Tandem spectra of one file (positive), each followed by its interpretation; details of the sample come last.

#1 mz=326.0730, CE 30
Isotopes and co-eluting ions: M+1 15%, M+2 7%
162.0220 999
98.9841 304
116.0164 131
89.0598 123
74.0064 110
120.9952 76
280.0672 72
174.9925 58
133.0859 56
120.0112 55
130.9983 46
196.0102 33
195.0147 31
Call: Fragments with one fitting formula: 89.0598 C4H9O2+. Formula: undetermined. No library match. RT = 399 s

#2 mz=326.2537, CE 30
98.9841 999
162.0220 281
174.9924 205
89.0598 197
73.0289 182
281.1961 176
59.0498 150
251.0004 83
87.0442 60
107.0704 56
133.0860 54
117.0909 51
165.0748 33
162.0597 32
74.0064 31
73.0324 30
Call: Tentative composition C15H36NO6+. This spectrum alone may not be enough to confirm it. Much of the strong signal is not assigned to this ion. The spectrum may be mixed. RT = 416 s

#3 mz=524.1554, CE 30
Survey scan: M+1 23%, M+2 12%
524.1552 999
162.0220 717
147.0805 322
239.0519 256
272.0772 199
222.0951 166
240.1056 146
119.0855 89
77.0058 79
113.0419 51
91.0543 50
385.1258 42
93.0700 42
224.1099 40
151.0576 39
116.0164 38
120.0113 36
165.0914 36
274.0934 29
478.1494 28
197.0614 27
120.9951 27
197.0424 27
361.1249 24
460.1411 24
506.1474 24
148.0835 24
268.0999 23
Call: Fragments with one fitting formula: 119.0855 C9H11+, 93.0700 C7H9+, 91.0543 C7H7+. Ranked ion formulas (unconfirmed): C19H30N3O12S+ (100% of fragment height). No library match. RT = 416 s

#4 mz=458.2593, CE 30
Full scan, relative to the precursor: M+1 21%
369.1848 999
89.0597 588 C4H9O2+
73.0287 482 C3H5O2+
133.0859 345
86.0966 224 C5H12N+
207.1131 194
70.0656 192 C4H8N+
413.2003 183 C17H33O11+
337.2109 164
336.2062 163
84.0811 159 C5H10N+
103.0392 158 C4H7O3+
136.0754 150 C8H10NO+
87.0441 145 C4H7O2+
306.1508 138
308.1667 127
180.1017 124 C10H14NO2+
72.0810 115 C4H10N+
378.6921 110
214.0727 108
117.0541 99 C5H9O3+
Call: C19H40NO11+; most likely C19H39NO11 as [M+H]+. No structure assigned. Confidence 0.71. RT = 417 s.
Ranked candidates for C19H39NO11 [M+H]+: NOCCOCCOCCOCCOCCOCCOCCOCCOCCC(=O)O (0.49); something else (0.51)

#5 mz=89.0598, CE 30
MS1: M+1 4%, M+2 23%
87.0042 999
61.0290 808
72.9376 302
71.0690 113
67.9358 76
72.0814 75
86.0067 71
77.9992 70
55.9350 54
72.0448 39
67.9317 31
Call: Tentative composition C4H9O2+. Possibly formed in the source. Much of the strong signal is not assigned to this ion. RT = 418 s

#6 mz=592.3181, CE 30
89.0598 999 C4H9O2+
133.0859 618
547.3326 427
103.0390 305 C4H7O3+
177.1122 220 C8H17O4+
87.0442 167 C4H7O2+
221.1385 51 C10H21O5+
147.0653 48 C6H11O4+
548.3381 45
131.0703 42 C6H11O3+
191.0916 35
557.2777 33
283.1760 33
Call: Tentative composition C24H50NO15+. Confidence 0.64. The spectrum may be mixed. RT = 420 s

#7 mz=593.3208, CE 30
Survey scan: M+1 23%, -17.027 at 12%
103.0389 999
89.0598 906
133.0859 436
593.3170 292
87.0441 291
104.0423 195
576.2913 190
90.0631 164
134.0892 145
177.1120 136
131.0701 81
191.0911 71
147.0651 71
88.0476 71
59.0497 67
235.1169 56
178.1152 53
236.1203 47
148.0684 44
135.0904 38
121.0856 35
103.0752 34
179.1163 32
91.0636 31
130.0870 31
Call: Fragments with one fitting formula: 131.0701 C6H11O3+, 103.0389 C4H7O3+, 89.0598 C4H9O2+, 87.0441 C4H7O2+, 59.0497 C3H7O+. Formula: undetermined. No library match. RT = 432 s

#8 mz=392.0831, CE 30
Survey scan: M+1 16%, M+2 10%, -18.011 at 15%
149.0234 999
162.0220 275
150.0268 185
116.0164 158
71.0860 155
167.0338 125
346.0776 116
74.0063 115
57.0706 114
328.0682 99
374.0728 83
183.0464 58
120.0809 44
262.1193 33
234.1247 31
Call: Neutral losses: CH2O2 to 346.0776. Ranked ion formulas (unconfirmed): C18H19ClN3O3S+ (98% of fragment height). Top candidate: [M+H]+ of C18H18ClN3O3S. Under C18H19ClN3O3S+: assigned ions: 374.0728 C18H17ClN3O2S+, 346.0776 C17H17ClN3OS+, 328.0682 C17H15ClN3S+, 162.0220 C5H8NO3S+, 149.0234 C8H5O3+, 120.0809 C8H10N+, 116.0164 C4H6NOS+, 74.0063 C2H4NS+, 71.0860 C5H11+, 57.0706 C4H9+. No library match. RT = 432 s

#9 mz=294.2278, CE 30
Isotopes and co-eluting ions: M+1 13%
115.0751 999 C6H11O2+
59.0497 567 C3H7O+
101.0598 451 C5H9O2+
73.0287 333 C3H5O2+
231.1586 314 C12H23O4+
87.0437 298 C4H7O2+
86.0966 287 C5H12N+
276.1212 265
91.0230 222
56.9158 212
86.9551 212
Call: Tentative composition C14H32NO5+. Confidence 0.52. RT = 443 s

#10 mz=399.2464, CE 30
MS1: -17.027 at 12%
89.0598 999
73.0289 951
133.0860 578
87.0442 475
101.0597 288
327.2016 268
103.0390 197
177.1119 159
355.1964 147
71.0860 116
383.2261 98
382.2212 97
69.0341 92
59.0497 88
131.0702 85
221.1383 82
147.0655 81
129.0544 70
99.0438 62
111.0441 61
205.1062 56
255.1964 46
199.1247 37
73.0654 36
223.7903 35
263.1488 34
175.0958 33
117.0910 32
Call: Fragments with one fitting formula: 131.0702 C6H11O3+, 129.0544 C6H9O3+, 111.0441 C6H7O2+, 103.0390 C4H7O3+, 101.0597 C5H9O2+, 99.0438 C5H7O2+, 89.0598 C4H9O2+, 87.0442 C4H7O2+, 73.0289 C3H5O2+, 71.0860 C5H11+, 69.0341 C4H5O+, 59.0497 C3H7O+. Formula: undetermined. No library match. RT = 463 s

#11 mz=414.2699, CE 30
89.0597 999 C4H9O2+
73.0288 639 C3H5O2+
87.0441 575 C4H7O2+
133.0858 572
101.0596 286 C5H9O2+
103.0390 214 C4H7O3+
177.1118 203 C8H17O4+
175.0596 93 C7H11O5+
80.0548 85
59.0498 85 C3H7O+
369.1768 85
221.1386 78 C10H21O5+
199.1248 68
131.0702 68 C6H11O3+
145.0496 54 C6H9O4+
155.0989 46
175.0966 44 C8H15O4+
102.0673 41
73.0652 39
283.1743 33
Call: Tentative composition C18H40NO9+. This spectrum alone may not be enough to confirm it. Confidence 0.59. The spectrum may be mixed. RT = 476 s.
Ranked candidates: C=COCCOCCOCCOCCOCCOCCOCCOCCO as [M+NH4]+ (0.07); NCCOCCOCCOCCOCCOCCOCCOCCOCCO as [M+H]+ (0.04); something else (0.89)

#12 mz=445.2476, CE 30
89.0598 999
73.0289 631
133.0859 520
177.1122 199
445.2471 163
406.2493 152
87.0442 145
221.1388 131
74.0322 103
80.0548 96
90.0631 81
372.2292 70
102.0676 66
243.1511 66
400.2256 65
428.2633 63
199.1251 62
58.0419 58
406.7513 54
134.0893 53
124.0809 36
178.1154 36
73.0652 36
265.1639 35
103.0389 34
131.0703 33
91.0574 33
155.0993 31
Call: Fragments with one fitting formula: 89.0598 C4H9O2+, 87.0442 C4H7O2+, 73.0289 C3H5O2+. Formula: undetermined. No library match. The spectrum may be mixed. RT = 487 s

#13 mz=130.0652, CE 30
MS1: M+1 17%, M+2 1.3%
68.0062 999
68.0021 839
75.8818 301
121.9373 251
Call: Tentative composition C9H8N+. Much of the strong signal is not assigned to this ion. RT = 508 s

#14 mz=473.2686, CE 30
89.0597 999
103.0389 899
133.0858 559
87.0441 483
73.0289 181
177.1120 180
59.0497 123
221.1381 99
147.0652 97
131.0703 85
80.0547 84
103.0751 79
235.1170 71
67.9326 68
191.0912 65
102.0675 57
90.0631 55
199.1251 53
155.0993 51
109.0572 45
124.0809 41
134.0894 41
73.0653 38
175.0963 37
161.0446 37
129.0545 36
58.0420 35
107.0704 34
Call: Fragments with one fitting formula: 147.0652 C6H11O4+, 131.0703 C6H11O3+, 103.0389 C4H7O3+, 89.0597 C4H9O2+, 87.0441 C4H7O2+, 73.0289 C3H5O2+, 59.0497 C3H7O+. Formula: undetermined. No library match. The spectrum may be mixed. RT = 516 s

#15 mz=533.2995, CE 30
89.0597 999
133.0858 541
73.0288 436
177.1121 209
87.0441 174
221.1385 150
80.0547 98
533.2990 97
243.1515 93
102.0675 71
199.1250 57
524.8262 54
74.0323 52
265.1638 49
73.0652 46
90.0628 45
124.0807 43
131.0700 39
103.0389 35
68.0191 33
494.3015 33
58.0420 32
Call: Tentative composition C22H46NO13+. Likely class: Carboxylic acids and derivatives. What was isolated is the M+1 isotope of that ion. Confidence 0.71. The spectrum may be mixed. RT = 520 s

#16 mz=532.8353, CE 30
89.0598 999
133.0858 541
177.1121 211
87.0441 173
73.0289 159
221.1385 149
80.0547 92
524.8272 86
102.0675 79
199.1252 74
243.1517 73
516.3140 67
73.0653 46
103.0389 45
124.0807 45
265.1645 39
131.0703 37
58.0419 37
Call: Fragments with one fitting formula: 89.0598 C4H9O2+, 87.0441 C4H7O2+, 73.0289 C3H5O2+. Formula: undetermined. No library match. The spectrum may be mixed. RT = 527 s

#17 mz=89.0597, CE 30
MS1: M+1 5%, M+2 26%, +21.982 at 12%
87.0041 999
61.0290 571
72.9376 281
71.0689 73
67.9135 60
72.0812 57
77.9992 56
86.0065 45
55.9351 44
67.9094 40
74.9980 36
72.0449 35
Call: Tentative composition C4H9O2+. Possibly formed in the source. Much of the strong signal is not assigned to this ion. RT = 531 s

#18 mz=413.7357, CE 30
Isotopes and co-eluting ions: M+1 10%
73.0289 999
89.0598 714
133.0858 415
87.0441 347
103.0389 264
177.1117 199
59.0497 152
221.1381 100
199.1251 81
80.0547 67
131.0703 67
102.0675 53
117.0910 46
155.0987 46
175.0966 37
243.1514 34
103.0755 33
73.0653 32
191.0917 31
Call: Fragments with one fitting formula: 131.0703 C6H11O3+, 103.0389 C4H7O3+, 89.0598 C4H9O2+, 87.0441 C4H7O2+, 73.0289 C3H5O2+, 59.0497 C3H7O+. Formula: undetermined. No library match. RT = 535 s

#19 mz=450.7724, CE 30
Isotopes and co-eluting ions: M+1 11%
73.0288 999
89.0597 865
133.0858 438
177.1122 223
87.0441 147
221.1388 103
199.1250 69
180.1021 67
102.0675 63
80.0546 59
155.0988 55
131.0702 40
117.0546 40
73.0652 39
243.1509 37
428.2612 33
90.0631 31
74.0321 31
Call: Likely multiply charged ion. Another ion of the same compound would help confirm this. Confidence 0.90. RT = 541 s

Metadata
Instrument: Thermo Scientific Q Exactive Plus
Accession: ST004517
